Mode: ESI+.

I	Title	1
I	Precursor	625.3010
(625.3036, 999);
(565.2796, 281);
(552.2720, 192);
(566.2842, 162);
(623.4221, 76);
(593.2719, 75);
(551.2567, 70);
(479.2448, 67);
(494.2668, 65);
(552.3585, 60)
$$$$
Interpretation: Precursor loses C2H4O2 to 565.2796, C6H10O4 to 479.2448. RT = 450 s

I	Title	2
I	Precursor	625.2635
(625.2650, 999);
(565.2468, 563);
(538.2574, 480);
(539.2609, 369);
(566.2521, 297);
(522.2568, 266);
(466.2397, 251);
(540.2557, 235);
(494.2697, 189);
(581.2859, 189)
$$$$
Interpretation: Best ion formula, uncertain: C35H37N4O7+. This scan alone may not settle the call. RT = 467 s

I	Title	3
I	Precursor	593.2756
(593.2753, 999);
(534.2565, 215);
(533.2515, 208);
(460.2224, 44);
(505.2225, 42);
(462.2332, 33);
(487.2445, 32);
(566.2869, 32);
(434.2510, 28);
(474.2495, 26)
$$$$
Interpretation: Best ion formula, uncertain: C35H37N4O5+. This scan alone may not settle the call. RT = 486 s

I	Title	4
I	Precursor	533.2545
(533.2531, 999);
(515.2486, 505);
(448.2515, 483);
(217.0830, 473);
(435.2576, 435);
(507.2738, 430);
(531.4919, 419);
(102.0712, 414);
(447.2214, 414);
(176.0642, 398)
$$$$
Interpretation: Best ion formula, uncertain: C33H33N4O3+. This scan alone may not settle the call. Much of the strong signal is not assigned to this ion. RT = 495 s

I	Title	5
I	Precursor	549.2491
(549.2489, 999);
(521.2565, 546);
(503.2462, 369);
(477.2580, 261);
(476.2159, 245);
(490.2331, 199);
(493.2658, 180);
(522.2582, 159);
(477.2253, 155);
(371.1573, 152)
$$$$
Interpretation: Precursor loses CO to 521.2565, CH2O2 to 503.2462. RT = 496 s

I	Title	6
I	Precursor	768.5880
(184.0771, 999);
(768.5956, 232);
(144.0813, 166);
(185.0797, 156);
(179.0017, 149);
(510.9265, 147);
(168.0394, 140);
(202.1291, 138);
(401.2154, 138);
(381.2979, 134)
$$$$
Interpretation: Best ion formula, uncertain: C44H83NO7P+. RT = 505 s

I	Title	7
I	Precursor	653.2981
(566.2881, 999);
(653.3017, 386) precursor;
(567.2936, 208);
(337.1033, 183) C15H17N2O7+;
(562.2638, 141);
(568.2923, 129);
(593.2744, 124) C35H37N4O5+;
(621.2724, 121) C36H37N4O6+;
(565.2850, 119) C36H39NO5+•;
(479.2397, 118) C27H33N3O5+•
$$$$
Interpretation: Best ion formula, uncertain: C37H41N4O7+. This scan alone may not settle the call. RT = 525 s.
Possible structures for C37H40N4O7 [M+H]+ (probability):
Haplophytine, COc1c(C23CCN(C)C4(CCC(=O)N4c4c(O)cccc42)C3=O)cc2c(c1OC)N(C)C1C=CC34CCCN5CCC21C53OC(=O)C4 (13%)
C=Cc1c(C)c2cc3nc(c4c5nc(cc6[nH]c(cc1[nH]2)c(C)c6CC)C(C)=C5C(=O)OC4(OC)C(=O)OC)C(CCC(=O)OC)C3C (4%)
something else (83%)

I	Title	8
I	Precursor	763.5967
(704.5242, 999) C38H75NO8P+;
(705.5254, 490);
(706.5211, 215);
(184.0748, 138) C12H10NO+;
(402.2983, 126);
(704.6198, 108);
(761.5254, 98);
(325.2218, 94);
(681.1969, 93);
(164.9360, 91)
$$$$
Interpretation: Tentatively the lipid PC 33:1 (C41H80NO8P, [M+NH4]+). RT = 532 s

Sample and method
Organism listed for the study: Porites
Acquired on: maXis
Method: maXis QTOF
Data set: Coral Interface Metabolomics
